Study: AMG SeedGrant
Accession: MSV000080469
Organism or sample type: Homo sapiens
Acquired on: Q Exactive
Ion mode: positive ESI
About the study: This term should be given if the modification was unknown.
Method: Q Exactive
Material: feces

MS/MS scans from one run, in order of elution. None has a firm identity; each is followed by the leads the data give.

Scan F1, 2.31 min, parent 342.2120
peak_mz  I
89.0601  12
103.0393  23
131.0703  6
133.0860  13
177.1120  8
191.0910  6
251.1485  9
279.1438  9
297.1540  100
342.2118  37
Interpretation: By mass alone: 133.0860 C6H13O3+, 131.0703 C6H11O3+, 103.0393 C4H7O3+, 89.0601 C4H9O2+. Formula: undetermined. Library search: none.

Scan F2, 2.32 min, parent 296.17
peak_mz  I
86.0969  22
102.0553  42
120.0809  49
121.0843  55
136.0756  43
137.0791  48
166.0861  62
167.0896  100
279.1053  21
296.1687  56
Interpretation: By mass alone: 102.0553 C4H8NO2+, 86.0969 C5H12N+. Often a marker: 86.0969 (leucine or isoleucine immonium); isomers are possible. Formula: undetermined. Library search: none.

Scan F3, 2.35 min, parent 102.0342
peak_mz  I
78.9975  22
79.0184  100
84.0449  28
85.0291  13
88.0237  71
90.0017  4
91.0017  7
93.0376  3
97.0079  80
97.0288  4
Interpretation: Formula: undetermined. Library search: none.

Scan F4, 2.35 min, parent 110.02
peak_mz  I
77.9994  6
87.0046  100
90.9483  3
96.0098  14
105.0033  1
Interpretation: Reads as magnesium adduct ion (MgC2H4N3O+).

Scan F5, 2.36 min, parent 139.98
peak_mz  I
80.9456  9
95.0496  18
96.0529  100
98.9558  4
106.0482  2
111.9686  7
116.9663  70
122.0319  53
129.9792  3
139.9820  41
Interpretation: Reads as inorganic or metal-containing ion. This scan alone may not settle the call.

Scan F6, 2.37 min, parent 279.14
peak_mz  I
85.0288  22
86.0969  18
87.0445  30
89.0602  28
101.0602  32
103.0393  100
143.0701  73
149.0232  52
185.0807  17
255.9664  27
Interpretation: By mass alone: 101.0602 C5H9O2+, 89.0602 C4H9O2+, 87.0445 C4H7O2+, 85.0288 C4H5O2+. Often a marker: 89.0602 (polyethylene glycol unit); isomers are possible. Formula: undetermined. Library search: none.

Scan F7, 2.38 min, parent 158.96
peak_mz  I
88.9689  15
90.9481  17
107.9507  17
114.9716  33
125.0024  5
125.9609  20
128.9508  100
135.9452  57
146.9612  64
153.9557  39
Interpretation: Reads as inorganic or metal-containing ion.

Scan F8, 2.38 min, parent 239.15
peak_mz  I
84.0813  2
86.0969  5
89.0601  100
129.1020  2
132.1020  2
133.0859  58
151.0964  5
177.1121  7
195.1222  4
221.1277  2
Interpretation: By mass alone: 133.0859 C6H13O3+, 89.0601 C4H9O2+. Often a marker: 133.0859 (polyethylene glycol unit), 89.0601 (polyethylene glycol unit); isomers are possible. Formula: undetermined. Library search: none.
